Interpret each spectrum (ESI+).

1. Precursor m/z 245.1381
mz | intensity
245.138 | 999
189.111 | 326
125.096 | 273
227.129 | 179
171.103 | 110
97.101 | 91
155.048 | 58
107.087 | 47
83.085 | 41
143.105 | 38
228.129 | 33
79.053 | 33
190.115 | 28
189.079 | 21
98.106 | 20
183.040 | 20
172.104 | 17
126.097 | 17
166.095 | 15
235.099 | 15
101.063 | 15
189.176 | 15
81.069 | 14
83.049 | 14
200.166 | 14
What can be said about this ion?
Ion formula C12H21O5+; adduct and structure open. This scan alone may not settle the call. RT 2.9 min.
Annotated peaks: 81.069: C6H9+; 83.049: C5H7O+; 83.085: C6H11+; 97.101: C7H13+; 125.096: C8H13O+; 189.111: C9H17O4+; 245.138: C12H21O5+ (precursor)

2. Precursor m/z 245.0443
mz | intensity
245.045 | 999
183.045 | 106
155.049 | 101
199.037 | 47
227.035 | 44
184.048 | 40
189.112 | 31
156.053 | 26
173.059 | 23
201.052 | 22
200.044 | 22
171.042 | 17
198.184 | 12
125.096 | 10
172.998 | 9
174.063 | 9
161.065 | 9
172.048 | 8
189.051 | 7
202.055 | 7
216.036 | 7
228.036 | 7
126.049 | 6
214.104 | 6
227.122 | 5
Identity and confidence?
Ion formula C13H9O5+; adduct and structure open. This scan alone may not settle the call. RT 2.9 min.

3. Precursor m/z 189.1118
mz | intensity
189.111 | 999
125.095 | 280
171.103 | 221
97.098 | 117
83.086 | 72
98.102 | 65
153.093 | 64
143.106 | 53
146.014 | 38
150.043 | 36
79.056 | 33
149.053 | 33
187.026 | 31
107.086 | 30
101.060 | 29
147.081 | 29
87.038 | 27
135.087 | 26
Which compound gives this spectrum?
Ion formula C9H17O4+; adduct and structure open. This scan alone may not settle the call. RT 3.0 min.

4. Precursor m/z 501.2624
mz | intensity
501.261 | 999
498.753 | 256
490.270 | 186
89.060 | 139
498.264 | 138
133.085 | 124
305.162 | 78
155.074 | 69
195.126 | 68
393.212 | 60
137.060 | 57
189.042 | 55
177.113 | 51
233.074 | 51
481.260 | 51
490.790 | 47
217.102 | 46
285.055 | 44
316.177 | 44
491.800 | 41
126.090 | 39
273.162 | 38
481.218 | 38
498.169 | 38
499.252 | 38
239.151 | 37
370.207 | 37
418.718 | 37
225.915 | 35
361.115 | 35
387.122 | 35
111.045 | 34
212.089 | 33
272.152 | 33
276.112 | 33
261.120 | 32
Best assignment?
Tentative composition C30H38NaO5+. This ion alone may not settle the call. RT 3.0 min.

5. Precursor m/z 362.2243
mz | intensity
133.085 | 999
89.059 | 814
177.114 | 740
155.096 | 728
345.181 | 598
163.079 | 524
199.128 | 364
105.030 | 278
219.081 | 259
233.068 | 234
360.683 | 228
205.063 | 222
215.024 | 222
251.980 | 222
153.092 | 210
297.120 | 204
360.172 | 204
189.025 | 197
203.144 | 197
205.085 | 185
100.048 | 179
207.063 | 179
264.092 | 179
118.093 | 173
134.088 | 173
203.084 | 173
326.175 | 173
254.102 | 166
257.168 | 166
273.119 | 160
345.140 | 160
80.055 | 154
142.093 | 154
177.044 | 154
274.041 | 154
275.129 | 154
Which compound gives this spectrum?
Low-mass fragments fit 153.092 C9H13O2+, 89.059 C4H9O2+. RT 3.0 min.

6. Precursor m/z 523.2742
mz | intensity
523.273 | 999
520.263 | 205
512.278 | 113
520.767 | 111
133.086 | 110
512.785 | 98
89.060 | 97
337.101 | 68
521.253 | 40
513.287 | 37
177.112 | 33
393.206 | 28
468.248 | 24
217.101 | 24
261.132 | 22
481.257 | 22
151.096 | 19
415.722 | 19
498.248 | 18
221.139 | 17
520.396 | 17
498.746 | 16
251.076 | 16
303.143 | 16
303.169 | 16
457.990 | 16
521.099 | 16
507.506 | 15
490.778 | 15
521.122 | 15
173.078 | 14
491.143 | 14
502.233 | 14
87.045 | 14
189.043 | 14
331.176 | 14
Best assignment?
Tentative composition C22H44NaO12+. This ion alone may not settle the call. RT 3.0 min.

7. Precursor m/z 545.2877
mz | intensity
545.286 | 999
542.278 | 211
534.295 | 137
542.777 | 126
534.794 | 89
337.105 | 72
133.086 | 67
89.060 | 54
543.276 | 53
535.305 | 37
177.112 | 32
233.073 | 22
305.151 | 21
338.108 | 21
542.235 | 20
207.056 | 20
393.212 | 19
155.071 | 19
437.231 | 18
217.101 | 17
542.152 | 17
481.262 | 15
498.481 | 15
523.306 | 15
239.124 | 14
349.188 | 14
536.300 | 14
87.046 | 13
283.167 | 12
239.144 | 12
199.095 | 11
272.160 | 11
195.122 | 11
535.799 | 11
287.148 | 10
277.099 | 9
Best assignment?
Low-mass fragments fit 155.071 C8H11O3+, 89.060 C4H9O2+. RT 3.1 min.

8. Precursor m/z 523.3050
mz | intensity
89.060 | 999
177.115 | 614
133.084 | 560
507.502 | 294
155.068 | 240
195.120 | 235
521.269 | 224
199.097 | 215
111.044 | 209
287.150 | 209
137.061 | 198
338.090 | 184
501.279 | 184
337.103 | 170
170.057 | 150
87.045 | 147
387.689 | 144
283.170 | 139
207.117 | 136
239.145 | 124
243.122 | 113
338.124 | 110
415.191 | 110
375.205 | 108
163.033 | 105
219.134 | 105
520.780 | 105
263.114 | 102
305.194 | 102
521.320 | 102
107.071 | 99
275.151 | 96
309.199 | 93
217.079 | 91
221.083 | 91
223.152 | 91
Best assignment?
Low-mass fragments fit 111.044 C6H7O2+, 107.071 C4H11O3+, 89.060 C4H9O2+, 87.045 C4H7O2+. RT 3.1 min.

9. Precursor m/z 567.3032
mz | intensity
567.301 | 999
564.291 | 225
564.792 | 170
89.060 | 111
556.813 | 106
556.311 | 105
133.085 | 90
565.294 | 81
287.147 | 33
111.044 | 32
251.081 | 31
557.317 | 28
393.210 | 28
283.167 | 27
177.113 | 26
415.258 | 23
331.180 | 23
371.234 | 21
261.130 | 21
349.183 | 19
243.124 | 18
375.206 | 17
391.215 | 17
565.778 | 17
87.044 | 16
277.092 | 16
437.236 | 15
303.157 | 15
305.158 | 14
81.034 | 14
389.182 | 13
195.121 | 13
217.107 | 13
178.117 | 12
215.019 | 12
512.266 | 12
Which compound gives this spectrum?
Low-mass fragments fit 89.060 C4H9O2+, 87.044 C4H7O2+, 81.034 C5H5O+. RT 3.1 min.

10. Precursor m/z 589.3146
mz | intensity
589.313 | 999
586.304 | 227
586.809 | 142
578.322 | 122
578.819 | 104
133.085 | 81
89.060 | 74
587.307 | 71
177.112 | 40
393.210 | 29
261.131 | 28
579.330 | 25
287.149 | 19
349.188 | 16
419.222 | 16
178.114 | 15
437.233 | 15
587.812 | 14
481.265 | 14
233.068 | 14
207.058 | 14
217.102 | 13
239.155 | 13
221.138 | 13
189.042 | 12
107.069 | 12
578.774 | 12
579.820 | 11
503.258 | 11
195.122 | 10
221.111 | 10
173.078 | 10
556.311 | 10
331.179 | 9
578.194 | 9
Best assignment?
Low-mass fragments fit 107.069 C4H11O3+, 89.060 C4H9O2+. RT 3.1 min.

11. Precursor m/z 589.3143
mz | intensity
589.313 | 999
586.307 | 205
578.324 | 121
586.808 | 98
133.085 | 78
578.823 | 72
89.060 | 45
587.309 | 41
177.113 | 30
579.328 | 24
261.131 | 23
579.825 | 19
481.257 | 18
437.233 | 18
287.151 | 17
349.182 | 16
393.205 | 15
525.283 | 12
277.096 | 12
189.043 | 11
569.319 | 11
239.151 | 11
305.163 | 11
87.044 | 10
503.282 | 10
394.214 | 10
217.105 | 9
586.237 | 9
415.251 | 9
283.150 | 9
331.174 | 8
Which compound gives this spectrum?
Low-mass fragments fit 89.060 C4H9O2+, 87.044 C4H7O2+. RT 3.2 min.

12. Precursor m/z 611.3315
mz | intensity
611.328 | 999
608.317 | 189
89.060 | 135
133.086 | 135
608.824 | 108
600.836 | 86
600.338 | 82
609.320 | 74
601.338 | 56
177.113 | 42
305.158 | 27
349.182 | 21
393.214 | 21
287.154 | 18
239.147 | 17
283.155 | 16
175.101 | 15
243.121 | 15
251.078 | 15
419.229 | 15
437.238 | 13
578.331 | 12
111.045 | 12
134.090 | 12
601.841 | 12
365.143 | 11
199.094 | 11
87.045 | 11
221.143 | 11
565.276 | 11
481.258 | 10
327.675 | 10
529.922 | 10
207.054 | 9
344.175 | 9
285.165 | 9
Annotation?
Low-mass fragments fit 133.086 C6H13O3+, 111.045 C6H7O2+, 89.060 C4H9O2+, 87.045 C4H7O2+. RT 3.2 min.

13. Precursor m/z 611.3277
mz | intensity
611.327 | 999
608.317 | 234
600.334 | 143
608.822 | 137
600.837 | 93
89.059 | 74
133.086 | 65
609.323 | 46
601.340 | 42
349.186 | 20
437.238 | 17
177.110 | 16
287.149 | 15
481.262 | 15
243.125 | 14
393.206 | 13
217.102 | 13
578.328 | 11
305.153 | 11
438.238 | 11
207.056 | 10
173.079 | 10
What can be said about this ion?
Tentative composition C26H52NaO14+. This ion alone may not settle the call. RT 3.2 min.

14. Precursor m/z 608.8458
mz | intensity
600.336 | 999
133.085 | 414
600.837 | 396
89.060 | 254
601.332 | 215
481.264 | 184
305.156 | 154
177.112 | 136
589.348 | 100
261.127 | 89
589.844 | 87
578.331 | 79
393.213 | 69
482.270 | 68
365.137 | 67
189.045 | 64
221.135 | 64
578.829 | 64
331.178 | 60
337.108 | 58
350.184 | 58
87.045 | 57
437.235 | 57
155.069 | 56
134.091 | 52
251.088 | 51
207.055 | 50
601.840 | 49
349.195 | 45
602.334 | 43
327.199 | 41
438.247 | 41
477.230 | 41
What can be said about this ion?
Low-mass fragments fit 89.060 C4H9O2+, 87.045 C4H7O2+. RT 3.2 min.

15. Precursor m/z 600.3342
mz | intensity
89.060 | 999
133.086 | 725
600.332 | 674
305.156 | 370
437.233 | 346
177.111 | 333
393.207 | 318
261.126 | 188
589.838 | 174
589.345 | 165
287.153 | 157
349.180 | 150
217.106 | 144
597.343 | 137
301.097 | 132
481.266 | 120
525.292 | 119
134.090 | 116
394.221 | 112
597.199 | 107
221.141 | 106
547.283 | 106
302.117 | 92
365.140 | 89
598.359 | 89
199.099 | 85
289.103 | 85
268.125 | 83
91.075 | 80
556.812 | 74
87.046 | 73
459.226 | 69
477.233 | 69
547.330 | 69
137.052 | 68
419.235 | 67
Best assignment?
Low-mass fragments fit 133.086 C6H13O3+, 91.075 C4H11O2+, 89.060 C4H9O2+. RT 3.2 min.

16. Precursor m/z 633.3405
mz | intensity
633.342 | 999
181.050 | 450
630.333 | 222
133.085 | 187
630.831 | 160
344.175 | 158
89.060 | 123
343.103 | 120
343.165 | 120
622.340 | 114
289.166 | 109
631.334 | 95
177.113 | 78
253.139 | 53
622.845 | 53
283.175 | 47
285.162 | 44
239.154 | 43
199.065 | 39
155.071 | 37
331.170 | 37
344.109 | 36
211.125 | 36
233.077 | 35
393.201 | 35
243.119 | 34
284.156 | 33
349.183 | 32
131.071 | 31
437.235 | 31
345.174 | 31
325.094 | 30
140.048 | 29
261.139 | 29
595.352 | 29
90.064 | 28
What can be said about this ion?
Low-mass fragments fit 155.071 C8H11O3+, 89.060 C4H9O2+. RT 3.2 min.

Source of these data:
Organism: Homo sapiens
MS platform: maXis
Study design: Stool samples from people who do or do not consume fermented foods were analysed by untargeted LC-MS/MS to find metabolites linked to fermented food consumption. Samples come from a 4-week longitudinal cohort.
Material: feces
Title: Danone fermentation study
Tags: fecal, fermentation, fermented foods
